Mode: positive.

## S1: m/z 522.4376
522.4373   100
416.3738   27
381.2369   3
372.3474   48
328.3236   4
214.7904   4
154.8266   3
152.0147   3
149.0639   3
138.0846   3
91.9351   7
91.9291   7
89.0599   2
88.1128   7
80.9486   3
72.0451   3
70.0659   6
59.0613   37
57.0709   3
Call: By mass alone: 89.0599 C4H9O2+, 88.1128 C5H14N+, 72.0451 C3H6NO+, 70.0659 C4H8N+, 59.0613 C2H7N2+, 57.0709 C4H9+. Observed at 2.7 min.

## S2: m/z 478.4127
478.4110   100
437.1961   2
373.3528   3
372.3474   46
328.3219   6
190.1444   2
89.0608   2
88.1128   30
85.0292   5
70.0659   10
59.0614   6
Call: By mass alone: 88.1128 C5H14N+, 85.0292 C4H5O2+, 70.0659 C4H8N+, 59.0614 C2H7N2+. Often a marker: 70.0659 (proline immonium); isomers are possible. Candidate ion formulas, none certain: C26H56NO6+ (score 0.18, explains 77%). Observed at 2.7 min.

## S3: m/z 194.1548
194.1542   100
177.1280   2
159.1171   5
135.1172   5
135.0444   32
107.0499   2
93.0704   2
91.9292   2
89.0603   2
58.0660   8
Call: C12H20NO+; most likely C12H19NO as [M+H]+. No structure assigned. Observed at 2.7 min.

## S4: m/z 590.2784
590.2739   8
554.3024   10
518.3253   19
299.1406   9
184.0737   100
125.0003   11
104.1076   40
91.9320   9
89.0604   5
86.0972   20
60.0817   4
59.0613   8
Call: Candidate ion formulas, none certain: C32H45KN3O3S+ (score 0.52, explains 82%). Top candidate: [M+K]+ of C32H45N3O3S. Under C32H45KN3O3S+: fragment formulas: 125.0003 C4H6KO2+, 104.1076 C5H14NO+, 86.0972 C5H12N+, 60.0817 C3H10N+, 59.0613 C2H7N2+. Observed at 2.7 min.

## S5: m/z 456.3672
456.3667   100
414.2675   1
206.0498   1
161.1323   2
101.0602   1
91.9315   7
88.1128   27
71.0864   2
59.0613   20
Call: By mass alone: 88.1128 C5H14N+, 71.0864 C5H11+, 59.0613 C2H7N2+. Observed at 2.7 min.

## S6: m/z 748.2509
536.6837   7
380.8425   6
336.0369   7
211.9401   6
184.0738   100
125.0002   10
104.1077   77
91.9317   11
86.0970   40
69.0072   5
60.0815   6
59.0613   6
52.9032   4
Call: By mass alone: 104.1077 C5H14NO+, 86.0970 C5H12N+, 60.0815 C3H10N+, 59.0613 C2H7N2+. Often a marker: 104.1077 (choline); isomers are possible. Observed at 2.7 min.

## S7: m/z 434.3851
434.3846   100 (C24H52NO5+ precursor)
373.3510   2
372.3477   19 (C22H46NO3+ (C2H6O2 lost))
329.3244   5
328.3212   42 (C20H42NO2+)
284.2949   2 (C18H38NO+)
266.2837   2
240.2684   2 (C16H34N+)
146.1179   6 (C7H16NO2+)
135.0809   2 (C9H11O+)
132.1024   6 (C6H14NO2+)
120.0891   4
119.0860   7 (C9H11+)
114.0917   2 (C6H12NO+)
91.9309   2
86.0971   3 (C5H12N+)
84.0814   2 (C5H10N+)
72.0815   2 (C4H10N+)
70.0660   11 (C4H8N+)
59.0613   2
Call: Tentative composition C24H52NO5+. Confidence 0.68. Observed at 2.8 min.
Ranked candidates for C24H51NO5 [M+H]+: CCCCCCCCCCCCCCN(CCOCCO)CCOCCOCCO (in silico), p=0.22 | not listed, p=0.78

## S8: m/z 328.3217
328.3213   100 (C20H42NO2+ precursor)
132.1023   21 (C6H14NO2+)
129.0186   2
114.0917   9 (C6H12NO+)
100.0761   1 (C5H10NO+)
99.0447   2 (C5H7O2+)
98.9851   1
95.0864   1 (C7H11+)
91.9355   1
91.9300   3
85.1018   2 (C6H13+)
71.0863   3 (C5H11+)
70.0660   1 (C4H8N+)
57.0708   4 (C4H9+)
Call: Tentative composition C20H42NO2+. Confidence 0.70. Observed at 2.8 min.

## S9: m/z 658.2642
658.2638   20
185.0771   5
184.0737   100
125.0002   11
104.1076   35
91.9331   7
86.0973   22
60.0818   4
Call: By mass alone: 104.1076 C5H14NO+, 86.0973 C5H12N+. Often a marker: 104.1076 (choline); isomers are possible. Observed at 2.8 min.

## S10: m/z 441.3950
313.0205   6
147.0654   33 (C6H11O4+)
129.0550   41 (C6H9O3+)
119.0860   100 (C9H11+)
111.0446   34 (C6H7O2+)
110.0584   6
102.1285   13
101.9785   5
101.0601   37 (C5H9O2+)
91.9305   24
88.1128   8
85.1018   28 (C6H13+)
85.0291   12 (C4H5O2+)
74.0973   6
71.0863   57 (C5H11+)
59.0612   69
57.0707   33 (C4H9+)
Call: C27H53O4+; most likely C27H52O4 as [M+H]+. No structure assigned. Confidence 0.86. Observed at 2.8 min.
Ranked candidates for C27H52O4 [M+H]+: CCCCCCCCCCCCCOC(=O)CCCCC(=O)OCCCCCCCC (in silico), p=0.14 | not listed, p=0.86

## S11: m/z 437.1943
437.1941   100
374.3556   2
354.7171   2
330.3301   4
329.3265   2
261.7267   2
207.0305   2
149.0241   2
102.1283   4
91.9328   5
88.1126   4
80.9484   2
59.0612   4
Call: Tentative composition C24H30NaO6+. This scan alone may not settle the call. Observed at 2.8 min.

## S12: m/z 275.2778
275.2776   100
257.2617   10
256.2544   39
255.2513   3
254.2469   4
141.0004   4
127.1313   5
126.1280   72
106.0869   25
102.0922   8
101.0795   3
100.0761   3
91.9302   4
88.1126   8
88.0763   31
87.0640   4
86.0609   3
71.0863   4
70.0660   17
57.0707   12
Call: By mass alone: 71.0863 C5H11+, 70.0660 C4H8N+, 57.0707 C4H9+. Often a marker: 70.0660 (proline immonium); isomers are possible. Observed at 2.8 min.

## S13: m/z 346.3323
346.3319   100 (C20H44NO3+ precursor)
328.3216   3 (C20H42NO2+ (H2O lost))
311.2585   2
285.2982   5
284.2952   41 (C18H38NO+ (C2H6O2 lost))
279.2325   2
102.0920   9 (C5H12NO+)
95.0862   2 (C7H11+)
88.0764   19 (C4H10NO+)
81.0707   2 (C6H9+)
71.0863   3 (C5H11+)
70.0660   7 (C4H8N+)
59.0613   3
57.0708   3 (C4H9+)
Call: [M+H]+ of C20H43NO3; a weak lead is 2-[2-(2-hydroxyethoxy)ethyl-tetradecylamino]ethanol, CCCCCCCCCCCCCCN(CCO)CCOCCO or something close to it. Confidence 0.53. Observed at 2.8 min.
Ranked candidates for C20H43NO3 [M+H]+: 2-[2-(2-hydroxyethoxy)ethyl-tetradecylamino]ethanol, CCCCCCCCCCCCCCN(CCO)CCOCCO, p=0.53 | not listed, p=0.47

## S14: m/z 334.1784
334.1784   28 (C16H29ClNO4+ precursor)
123.1172   15 (C9H15+)
120.0579   100 (C5H11ClN+)
81.0707   7 (C6H9+)
Call: C16H29ClNO4+; most likely C16H28ClNO4 as [M+H]+. No structure assigned. Confidence 0.77. Observed at 2.8 min.
Ranked candidates for C16H28ClNO4 [M+H]+: CC1(C)CC(OC(=O)CCCC(=O)O)CC(C)(C)N1CCCl (in silico), p=0.14 | not listed, p=0.86

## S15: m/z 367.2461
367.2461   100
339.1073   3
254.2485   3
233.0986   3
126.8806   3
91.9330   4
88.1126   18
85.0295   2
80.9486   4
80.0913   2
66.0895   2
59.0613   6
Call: Ion formula C19H36NaO5+; adduct and structure open. Another ion of the same compound would help confirm this. Observed at 2.8 min.

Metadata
Organism: Homo sapiens
Mass spectrometer: Q-Exactive
Preparation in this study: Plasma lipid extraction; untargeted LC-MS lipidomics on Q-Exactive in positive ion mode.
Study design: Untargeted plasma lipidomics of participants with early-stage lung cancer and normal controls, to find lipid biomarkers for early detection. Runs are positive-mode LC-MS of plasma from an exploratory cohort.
Material: plasma
Method: positive mode LC-MS, Q-Exactive
Clinical group: early-stage lung cancer
Title: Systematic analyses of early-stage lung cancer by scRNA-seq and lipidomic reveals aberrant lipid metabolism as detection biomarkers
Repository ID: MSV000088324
